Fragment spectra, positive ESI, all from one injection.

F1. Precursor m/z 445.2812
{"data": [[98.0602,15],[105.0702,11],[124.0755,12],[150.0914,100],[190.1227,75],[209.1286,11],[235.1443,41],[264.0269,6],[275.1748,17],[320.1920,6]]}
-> Candidate ion formulas, none certain: C24H37N4O4+ (score 0.57, explains 90%). Top candidate: [M+H]+ of C24H36N4O4. Under C24H37N4O4+: main product ions: 275.1748 C16H23N2O2+, 235.1443 C13H19N2O2+, 209.1286 C11H17N2O2+, 190.1227 C12H16NO+, 150.0914 C9H12NO+, 124.0755 C7H10NO+, 105.0702 C8H9+, 98.0602 C5H8NO+. Eluted at 3.0 min.

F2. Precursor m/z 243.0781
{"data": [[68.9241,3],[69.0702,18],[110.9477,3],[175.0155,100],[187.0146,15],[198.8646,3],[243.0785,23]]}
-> C11H16O4P+; most likely C11H15O4P as [M+H]+. No structure assigned. Estimated probability 0.78. Eluted at 4.3 min.
Possible structures for C11H15O4P [M+H]+ (probability): CC1(C)COP(=O)(Oc2ccccc2)OC1, p=0.49; CC1(C)CCOP(=O)(Oc2ccccc2)O1, p=0.08; CC1CC(C)OP(=O)(Oc2ccccc2)O1, p=0.03; not listed, p=0.40
Peak assignments: 243.0785 = C11H16O4P+ precursor; 187.0146 = C7H8O4P+ (loss of C4H8); 175.0155 = C6H8O4P+ (loss of C5H8); 69.0702 = C5H9+

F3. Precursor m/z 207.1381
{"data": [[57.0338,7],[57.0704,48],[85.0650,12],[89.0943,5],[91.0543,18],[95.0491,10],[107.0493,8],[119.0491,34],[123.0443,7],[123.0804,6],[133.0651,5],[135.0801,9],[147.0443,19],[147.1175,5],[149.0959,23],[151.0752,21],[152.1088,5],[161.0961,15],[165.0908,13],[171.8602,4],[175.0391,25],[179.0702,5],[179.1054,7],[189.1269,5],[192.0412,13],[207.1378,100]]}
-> C13H19O2+; most likely C13H18O2 as [M+H]+. No structure assigned. Estimated probability 0.84. Eluted at 4.0 min.
Peak assignments: 207.1378 = C13H19O2+ precursor; 189.1269 = C13H17O+ (loss of H2O); 165.0908 = C10H13O2+ (loss of C3H6); 161.0961 = C11H13O+ (loss of C2H6O); 151.0752 = C9H11O2+ (loss of C4H8); 149.0959 = C10H13O+ (loss of C3H6O); 147.1175 = C11H15+ (loss of C2H4O2); 135.0801 = C9H11O+ (loss of C4H8O); 133.0651 = C9H9O+ (loss of C4H10O); 123.0804 = C8H11O+ (loss of C5H8O); 123.0443 = C7H7O2+ (loss of C6H12); 119.0491 = C8H7O+ (loss of C5H12O); 107.0493 = C7H7O+; 95.0491 = C6H7O+; 91.0543 = C7H7+; 85.0650 = C5H9O+; 57.0704 = C4H9+; 57.0338 = C3H5O+

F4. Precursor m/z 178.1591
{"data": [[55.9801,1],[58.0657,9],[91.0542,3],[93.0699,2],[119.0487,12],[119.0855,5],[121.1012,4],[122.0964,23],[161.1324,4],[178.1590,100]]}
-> C12H20N+; most likely C12H19N as [M+H]+. No structure assigned. Estimated probability 0.81. Eluted at 2.8 min.
Peak assignments: 178.1590 = C12H20N+ precursor; 161.1324 = C12H17+ (loss of NH3); 122.0964 = C8H12N+ (loss of C4H8); 121.1012 = C9H13+ (loss of C3H7N); 119.0855 = C9H11+ (loss of C3H9N); 93.0699 = C7H9+ (loss of C5H11N); 91.0542 = C7H7+ (loss of C5H13N); 58.0657 = C3H8N+

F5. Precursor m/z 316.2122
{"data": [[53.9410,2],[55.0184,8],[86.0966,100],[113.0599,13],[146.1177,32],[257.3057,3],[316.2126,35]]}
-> C16H30NO5+; most likely C16H29NO5 as [M+H]+. No structure assigned. This scan alone may not settle the call. Estimated probability 0.82. Eluted at 3.1 min.
Possible structures for C16H29NO5 [M+H]+ (probability): CC(C)CC(NC(=O)CCCCCCCCC(=O)O)C(=O)O (in silico), p=0.08; CCC(C)C(NC(=O)CCCCCCCCC(=O)O)C(=O)O (in silico), p=0.04; not listed, p=0.88
Peak assignments: 316.2126 = C16H30NO5+ precursor; 146.1177 = C7H16NO2+; 113.0599 = C6H9O2+; 86.0966 = C5H12N+; 55.0184 = C3H3O+

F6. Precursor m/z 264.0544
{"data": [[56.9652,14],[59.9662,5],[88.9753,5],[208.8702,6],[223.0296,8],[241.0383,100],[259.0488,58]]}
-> Reads as metal adduct ion. Estimated probability 0.74. Eluted at 3.9 min.

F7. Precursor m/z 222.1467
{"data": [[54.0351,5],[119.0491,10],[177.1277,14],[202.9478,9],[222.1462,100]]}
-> Ion formula probably C11H21NNaO2+. Another ion of the same compound would help confirm this. Eluted at 3.8 min.

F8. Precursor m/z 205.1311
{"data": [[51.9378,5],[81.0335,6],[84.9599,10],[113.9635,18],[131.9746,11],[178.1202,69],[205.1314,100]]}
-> Ion formula probably C10H18N2NaO+. Estimated probability 0.79. Eluted at 3.3 min.
Peak assignments: 205.1314 = C10H18N2NaO+ precursor; 178.1202 = C9H17NNaO+ (loss of HCN); 81.0335 = C5H5O+

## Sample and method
Source given for the study: environmental samples
Instrument: Q Exactive
Method: C18 reversed-phase, positive mode, Q Exactive DDA
Data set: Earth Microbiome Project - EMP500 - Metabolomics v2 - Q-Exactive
